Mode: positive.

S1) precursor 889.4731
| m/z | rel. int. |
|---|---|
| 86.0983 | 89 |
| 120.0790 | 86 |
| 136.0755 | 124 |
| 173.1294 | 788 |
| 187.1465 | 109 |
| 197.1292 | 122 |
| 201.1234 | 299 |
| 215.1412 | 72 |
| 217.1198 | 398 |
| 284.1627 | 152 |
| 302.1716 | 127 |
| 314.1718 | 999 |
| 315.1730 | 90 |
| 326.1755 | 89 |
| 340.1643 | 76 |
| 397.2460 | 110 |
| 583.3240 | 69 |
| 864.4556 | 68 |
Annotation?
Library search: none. Formula: undetermined. Low-mass fragments fit 173.1294 C8H17N2O2+. It comes off at 5.0 min.

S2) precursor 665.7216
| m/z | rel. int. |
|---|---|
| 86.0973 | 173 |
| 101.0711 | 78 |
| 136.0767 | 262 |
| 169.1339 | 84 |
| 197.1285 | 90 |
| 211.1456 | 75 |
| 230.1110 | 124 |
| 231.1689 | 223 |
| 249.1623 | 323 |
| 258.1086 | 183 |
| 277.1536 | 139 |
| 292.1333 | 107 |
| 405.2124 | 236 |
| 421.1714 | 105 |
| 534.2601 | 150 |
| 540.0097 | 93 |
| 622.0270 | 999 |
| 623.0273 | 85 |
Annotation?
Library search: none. Formula: undetermined. Low-mass fragments fit 136.0767 C8H10NO+, 101.0711 C4H9N2O+, 86.0973 C5H12N+. It comes off at 5.0 min.

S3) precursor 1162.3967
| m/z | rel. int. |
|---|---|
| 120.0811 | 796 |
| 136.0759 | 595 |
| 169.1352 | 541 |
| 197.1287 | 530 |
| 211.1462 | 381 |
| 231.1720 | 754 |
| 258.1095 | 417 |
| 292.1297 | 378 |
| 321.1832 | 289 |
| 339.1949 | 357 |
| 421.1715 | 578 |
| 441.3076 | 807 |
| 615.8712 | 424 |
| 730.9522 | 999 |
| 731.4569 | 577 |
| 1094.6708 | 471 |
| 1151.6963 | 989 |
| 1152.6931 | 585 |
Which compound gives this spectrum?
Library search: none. Formula: undetermined. Low-mass fragments fit 169.1352 C9H17N2O+, 120.0811 C8H10N+. It comes off at 5.2 min.

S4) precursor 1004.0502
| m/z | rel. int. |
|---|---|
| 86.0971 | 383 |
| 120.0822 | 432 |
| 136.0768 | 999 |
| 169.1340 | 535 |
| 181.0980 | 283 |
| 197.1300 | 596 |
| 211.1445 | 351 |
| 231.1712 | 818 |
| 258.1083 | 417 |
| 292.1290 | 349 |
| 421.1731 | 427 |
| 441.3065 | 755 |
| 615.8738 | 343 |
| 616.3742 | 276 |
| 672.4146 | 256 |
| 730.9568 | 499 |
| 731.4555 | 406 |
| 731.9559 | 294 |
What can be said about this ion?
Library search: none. Formula: undetermined. Low-mass fragments fit 136.0768 C8H10NO+, 120.0822 C8H10N+, 86.0971 C5H12N+. It comes off at 5.1 min.

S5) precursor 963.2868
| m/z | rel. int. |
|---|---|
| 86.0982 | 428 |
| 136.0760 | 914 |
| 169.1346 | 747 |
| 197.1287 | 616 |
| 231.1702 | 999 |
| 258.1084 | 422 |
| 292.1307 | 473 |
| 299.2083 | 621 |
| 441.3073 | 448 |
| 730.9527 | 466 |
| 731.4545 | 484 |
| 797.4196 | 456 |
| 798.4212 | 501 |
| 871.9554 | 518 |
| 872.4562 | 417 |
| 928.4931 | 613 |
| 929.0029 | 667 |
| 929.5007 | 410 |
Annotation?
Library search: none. Formula: undetermined. Low-mass fragments fit 169.1346 C9H17N2O+. It comes off at 5.2 min.

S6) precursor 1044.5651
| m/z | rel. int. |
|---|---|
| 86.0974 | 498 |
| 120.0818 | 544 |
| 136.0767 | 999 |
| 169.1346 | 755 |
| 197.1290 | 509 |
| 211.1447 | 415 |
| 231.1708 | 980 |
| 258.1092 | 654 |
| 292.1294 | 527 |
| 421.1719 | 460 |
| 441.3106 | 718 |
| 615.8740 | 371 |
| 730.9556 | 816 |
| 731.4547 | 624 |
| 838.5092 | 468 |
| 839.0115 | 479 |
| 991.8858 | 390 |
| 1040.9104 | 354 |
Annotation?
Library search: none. Formula: undetermined. Low-mass fragments fit 169.1346 C9H17N2O+, 136.0767 C8H10NO+, 120.0818 C8H10N+, 86.0974 C5H12N+. It comes off at 5.2 min.

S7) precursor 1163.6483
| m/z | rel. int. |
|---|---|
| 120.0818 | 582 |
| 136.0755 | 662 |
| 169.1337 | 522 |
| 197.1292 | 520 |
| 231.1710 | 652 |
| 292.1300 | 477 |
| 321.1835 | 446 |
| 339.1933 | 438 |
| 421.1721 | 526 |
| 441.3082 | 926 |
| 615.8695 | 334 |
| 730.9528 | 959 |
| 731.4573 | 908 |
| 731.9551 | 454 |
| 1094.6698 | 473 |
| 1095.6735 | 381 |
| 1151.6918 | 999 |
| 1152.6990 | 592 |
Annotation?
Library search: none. Formula: undetermined. Low-mass fragments fit 120.0818 C8H10N+. It comes off at 5.2 min.

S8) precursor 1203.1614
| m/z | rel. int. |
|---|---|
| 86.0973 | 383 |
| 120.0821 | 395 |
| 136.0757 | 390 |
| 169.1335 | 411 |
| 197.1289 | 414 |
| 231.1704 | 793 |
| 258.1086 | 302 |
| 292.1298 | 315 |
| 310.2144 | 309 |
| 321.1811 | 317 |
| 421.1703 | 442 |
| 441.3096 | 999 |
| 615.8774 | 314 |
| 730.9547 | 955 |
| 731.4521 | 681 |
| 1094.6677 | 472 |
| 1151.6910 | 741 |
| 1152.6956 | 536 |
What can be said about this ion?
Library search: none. Formula: undetermined. Low-mass fragments fit 120.0821 C8H10N+, 86.0973 C5H12N+. It comes off at 5.2 min.

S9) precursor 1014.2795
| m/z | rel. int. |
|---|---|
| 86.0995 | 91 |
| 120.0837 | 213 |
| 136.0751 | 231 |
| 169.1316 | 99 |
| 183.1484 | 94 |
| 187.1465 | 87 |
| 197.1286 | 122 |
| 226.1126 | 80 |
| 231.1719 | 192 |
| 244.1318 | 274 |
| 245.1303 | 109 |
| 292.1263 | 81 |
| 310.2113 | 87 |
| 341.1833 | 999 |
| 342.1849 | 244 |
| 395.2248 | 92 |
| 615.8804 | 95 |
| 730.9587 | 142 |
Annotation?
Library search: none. Formula: undetermined. It comes off at 5.1 min.

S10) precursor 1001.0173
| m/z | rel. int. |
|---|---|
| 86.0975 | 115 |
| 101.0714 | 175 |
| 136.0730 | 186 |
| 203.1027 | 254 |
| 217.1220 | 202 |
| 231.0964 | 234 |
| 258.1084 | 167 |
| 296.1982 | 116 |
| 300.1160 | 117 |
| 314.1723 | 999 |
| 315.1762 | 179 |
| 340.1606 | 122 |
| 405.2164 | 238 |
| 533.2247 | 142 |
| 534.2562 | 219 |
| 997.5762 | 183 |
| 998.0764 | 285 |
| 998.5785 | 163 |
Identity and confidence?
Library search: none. Formula: undetermined. Low-mass fragments fit 101.0714 C4H9N2O+, 86.0975 C5H12N+. It comes off at 5.0 min.

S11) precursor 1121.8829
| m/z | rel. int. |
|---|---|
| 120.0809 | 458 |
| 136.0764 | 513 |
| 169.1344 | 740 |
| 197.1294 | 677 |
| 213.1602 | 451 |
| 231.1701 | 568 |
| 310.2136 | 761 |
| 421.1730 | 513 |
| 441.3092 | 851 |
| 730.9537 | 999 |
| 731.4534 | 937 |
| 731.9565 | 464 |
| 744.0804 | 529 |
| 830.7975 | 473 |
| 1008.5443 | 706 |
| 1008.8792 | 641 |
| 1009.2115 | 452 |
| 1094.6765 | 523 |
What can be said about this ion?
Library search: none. Formula: undetermined. Low-mass fragments fit 136.0764 C8H10NO+, 120.0809 C8H10N+. It comes off at 5.2 min.

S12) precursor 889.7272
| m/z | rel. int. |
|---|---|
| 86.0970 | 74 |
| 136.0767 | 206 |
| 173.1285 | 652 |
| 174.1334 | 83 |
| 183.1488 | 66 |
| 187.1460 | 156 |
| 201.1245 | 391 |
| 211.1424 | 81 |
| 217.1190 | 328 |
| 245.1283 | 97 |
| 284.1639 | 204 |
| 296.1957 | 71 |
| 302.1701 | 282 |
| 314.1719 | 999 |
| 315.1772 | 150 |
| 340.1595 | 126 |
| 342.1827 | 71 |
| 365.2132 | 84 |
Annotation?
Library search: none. Formula: undetermined. Low-mass fragments fit 136.0767 C8H10NO+, 86.0970 C5H12N+. It comes off at 5.0 min.

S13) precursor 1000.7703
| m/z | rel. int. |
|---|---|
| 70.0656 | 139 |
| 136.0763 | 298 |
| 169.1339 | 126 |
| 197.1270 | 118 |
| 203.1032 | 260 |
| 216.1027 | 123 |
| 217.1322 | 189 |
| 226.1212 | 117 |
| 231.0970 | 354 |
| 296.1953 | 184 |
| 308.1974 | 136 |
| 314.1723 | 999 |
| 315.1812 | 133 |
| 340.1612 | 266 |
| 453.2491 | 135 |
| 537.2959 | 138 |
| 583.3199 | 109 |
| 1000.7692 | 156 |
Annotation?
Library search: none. Formula: undetermined. Low-mass fragments fit 70.0656 C4H8N+. It comes off at 5.0 min.

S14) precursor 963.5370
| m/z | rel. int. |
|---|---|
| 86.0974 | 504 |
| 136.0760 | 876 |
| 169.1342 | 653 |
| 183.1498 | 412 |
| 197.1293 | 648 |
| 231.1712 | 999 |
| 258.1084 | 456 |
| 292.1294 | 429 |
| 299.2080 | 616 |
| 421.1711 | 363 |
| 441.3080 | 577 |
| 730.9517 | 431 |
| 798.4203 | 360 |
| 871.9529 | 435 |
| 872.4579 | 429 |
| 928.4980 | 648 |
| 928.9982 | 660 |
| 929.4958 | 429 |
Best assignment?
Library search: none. Formula: undetermined. Low-mass fragments fit 86.0974 C5H12N+. It comes off at 5.2 min.

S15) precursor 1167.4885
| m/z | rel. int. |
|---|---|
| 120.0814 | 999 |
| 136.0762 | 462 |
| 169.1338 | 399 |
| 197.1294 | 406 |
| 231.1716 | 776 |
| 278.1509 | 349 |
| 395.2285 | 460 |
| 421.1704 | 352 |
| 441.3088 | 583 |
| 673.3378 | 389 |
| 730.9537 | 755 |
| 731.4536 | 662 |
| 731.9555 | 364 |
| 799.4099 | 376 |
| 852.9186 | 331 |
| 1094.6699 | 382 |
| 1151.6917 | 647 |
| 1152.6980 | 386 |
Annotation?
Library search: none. Formula: undetermined. Low-mass fragments fit 120.0814 C8H10N+. It comes off at 5.3 min.

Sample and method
Source given for the study: food fermentation metagenome
MS platform: maXis
Study design: Untargeted LC-MS/MS metabolomics of a plate of fermented food samples (pickles, yogurt, tempeh, miso, bread, chocolate, salami and others) from the Global FoodOmics project. Samples are ethanol extracts with no designed treatment comparison; foods differ by type.
Preparation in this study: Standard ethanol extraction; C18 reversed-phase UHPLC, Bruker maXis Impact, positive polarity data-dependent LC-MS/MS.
Method: maXis Impact, C18 RP-UHPLC, positive mode LC-MS/MS
Extract: ethanol
Dose: 10 uL injection
Title: GFOP - Food - Plate4 fermented
